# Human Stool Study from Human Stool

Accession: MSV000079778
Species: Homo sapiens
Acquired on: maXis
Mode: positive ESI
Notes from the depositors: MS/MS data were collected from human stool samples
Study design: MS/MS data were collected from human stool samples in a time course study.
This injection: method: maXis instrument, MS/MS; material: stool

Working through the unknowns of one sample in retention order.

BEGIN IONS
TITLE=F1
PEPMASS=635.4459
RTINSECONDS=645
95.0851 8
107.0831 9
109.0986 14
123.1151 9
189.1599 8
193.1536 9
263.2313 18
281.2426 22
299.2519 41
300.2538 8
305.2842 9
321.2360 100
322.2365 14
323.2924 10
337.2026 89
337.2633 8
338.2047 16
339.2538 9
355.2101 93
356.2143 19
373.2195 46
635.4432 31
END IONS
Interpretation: No formula scored well. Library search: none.

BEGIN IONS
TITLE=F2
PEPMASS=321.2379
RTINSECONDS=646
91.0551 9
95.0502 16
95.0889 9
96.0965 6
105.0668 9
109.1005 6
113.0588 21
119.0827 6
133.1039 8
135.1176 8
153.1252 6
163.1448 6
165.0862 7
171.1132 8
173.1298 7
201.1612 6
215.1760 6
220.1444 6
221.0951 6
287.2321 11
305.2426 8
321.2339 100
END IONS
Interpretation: Small ions: 135.1176 C10H15+. Candidate ion formulas, none certain: C15H33N2O5+ (77% of fragment height). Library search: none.

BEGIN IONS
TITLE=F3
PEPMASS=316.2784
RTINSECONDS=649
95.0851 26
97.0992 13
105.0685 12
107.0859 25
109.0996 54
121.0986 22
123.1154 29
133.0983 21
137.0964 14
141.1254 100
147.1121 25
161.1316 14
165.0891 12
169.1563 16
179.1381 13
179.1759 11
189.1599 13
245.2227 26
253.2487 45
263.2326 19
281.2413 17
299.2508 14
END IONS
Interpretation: Mass differences fit NH3 to 299.2508, H2O + NH3 to 281.2413. Candidate ion formulas, none certain: C17H38N3S+ (60% of fragment height). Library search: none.

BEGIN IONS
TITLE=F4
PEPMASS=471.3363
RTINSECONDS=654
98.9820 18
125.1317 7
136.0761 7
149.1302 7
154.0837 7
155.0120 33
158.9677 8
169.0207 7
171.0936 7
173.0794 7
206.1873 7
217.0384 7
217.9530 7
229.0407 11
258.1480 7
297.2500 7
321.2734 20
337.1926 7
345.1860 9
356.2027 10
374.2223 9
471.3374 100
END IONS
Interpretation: Small ions: 125.1317 C9H17+. No formula scored well. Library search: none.

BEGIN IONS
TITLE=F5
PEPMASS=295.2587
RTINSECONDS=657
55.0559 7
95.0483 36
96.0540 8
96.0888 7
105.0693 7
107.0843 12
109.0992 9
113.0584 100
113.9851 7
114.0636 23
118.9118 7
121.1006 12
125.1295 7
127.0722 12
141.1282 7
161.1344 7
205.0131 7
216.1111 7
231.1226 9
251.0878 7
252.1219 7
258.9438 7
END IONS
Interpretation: Small ions: 55.0559 C4H7+. No formula scored well. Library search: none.

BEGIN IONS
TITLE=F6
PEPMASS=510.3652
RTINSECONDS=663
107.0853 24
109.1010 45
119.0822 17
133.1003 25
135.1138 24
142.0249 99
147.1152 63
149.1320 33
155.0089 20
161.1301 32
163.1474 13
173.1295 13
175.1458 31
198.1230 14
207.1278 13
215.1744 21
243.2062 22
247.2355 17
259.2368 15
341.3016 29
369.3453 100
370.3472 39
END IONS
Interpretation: Ion formula probably C29H53NO4P+. A better scan would help confirm this.

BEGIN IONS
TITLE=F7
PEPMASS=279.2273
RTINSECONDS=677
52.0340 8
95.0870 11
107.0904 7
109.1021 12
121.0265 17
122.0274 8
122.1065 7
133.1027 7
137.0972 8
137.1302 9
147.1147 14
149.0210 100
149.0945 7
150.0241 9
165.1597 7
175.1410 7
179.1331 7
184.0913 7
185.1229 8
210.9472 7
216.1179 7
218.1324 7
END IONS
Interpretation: No formula scored well. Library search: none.

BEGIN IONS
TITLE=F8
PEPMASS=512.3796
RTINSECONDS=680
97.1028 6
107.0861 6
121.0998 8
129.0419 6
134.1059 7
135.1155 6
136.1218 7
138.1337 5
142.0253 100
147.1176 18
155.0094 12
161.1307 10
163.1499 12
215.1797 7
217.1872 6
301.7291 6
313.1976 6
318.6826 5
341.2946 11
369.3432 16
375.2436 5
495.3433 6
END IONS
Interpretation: Ion formula probably C29H55NO4P+. A better scan would help confirm this.
Assigned peaks: 215.1797 = C16H23+; 163.1499 = C12H19+; 161.1307 = C12H17+; 147.1176 = C11H15+; 135.1155 = C10H15+; 121.0998 = C9H13+; 107.0861 = C8H11+; 97.1028 = C7H13+

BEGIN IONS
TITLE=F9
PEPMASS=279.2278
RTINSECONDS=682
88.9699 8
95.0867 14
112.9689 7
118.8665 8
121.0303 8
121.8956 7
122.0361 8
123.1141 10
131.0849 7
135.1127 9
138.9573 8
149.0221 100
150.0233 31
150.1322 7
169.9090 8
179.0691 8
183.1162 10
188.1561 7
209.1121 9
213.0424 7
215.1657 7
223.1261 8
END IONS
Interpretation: No formula scored well. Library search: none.

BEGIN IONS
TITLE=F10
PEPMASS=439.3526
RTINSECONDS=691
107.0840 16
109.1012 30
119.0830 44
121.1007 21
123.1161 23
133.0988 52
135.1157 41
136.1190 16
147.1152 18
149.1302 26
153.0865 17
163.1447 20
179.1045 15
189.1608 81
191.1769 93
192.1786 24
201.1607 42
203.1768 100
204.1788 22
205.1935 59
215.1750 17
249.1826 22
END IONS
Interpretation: The ion is C30H47O2+. Much of the strong signal is not assigned to this ion.

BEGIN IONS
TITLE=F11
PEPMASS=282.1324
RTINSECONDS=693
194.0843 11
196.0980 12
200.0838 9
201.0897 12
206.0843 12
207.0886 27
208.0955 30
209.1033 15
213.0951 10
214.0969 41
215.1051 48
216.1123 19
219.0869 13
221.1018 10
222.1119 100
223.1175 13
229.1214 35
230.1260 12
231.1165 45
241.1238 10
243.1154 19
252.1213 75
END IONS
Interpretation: Mass differences fit CH2O to 252.1213, C2H4O2 to 222.1119. No formula scored well. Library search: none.

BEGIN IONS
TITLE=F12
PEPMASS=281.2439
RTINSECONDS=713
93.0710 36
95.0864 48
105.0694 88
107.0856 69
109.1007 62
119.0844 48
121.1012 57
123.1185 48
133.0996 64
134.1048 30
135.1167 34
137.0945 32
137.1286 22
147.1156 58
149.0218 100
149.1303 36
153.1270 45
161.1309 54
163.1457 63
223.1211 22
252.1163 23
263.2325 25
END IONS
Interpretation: The ion is C18H33O2+. A better scan would help confirm this.
Assigned peaks: 153.1270 = C10H17O+; 147.1156 = C11H15+; 137.0945 = C9H13O+; 135.1167 = C10H15+; 133.0996 = C10H13+; 123.1185 = C9H15+; 121.1012 = C9H13+; 119.0844 = C9H11+; 109.1007 = C8H13+; 107.0856 = C8H11+; 105.0694 = C8H9+; 95.0864 = C7H11+; 93.0710 = C7H9+

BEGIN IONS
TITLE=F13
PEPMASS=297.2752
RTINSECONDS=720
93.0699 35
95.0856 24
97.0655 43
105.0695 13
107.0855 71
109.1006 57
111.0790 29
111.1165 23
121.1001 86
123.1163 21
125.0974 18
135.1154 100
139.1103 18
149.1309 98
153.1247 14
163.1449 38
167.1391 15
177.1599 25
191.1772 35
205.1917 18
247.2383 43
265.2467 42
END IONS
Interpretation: A weak lead: FA 18:1 methyl ester, C19H36O2, [M+H]+. A better scan would help confirm this.
Assigned peaks: 149.1309 = C11H17+; 139.1103 = C9H15O+; 135.1154 = C10H15+; 125.0974 = C8H13O+; 123.1163 = C9H15+; 121.1001 = C9H13+; 111.1165 = C8H15+; 111.0790 = C7H11O+; 109.1006 = C8H13+; 107.0855 = C8H11+; 105.0695 = C8H9+; 97.0655 = C6H9O+; 95.0856 = C7H11+; 93.0699 = C7H9+

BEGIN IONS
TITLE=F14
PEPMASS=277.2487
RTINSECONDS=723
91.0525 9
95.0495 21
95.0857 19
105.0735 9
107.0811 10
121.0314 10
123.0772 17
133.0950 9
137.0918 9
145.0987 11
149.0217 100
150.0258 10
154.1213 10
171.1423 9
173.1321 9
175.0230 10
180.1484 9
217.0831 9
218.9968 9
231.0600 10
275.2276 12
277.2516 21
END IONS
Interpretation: No formula scored well. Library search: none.

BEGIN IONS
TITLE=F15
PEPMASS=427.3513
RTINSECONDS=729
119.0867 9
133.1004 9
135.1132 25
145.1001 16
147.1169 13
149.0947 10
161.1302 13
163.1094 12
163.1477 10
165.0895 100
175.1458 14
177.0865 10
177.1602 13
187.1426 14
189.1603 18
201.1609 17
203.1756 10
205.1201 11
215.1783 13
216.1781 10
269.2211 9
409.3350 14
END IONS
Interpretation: Ion formula probably C29H47O2+. A better scan would help confirm this.
Assigned peaks: 215.1783 = C16H23+; 205.1201 = C13H17O2+; 165.0895 = C10H13O2+; 163.1477 = C12H19+; 149.0947 = C10H13O+; 147.1169 = C11H15+; 145.1001 = C11H13+; 133.1004 = C10H13+; 119.0867 = C9H11+
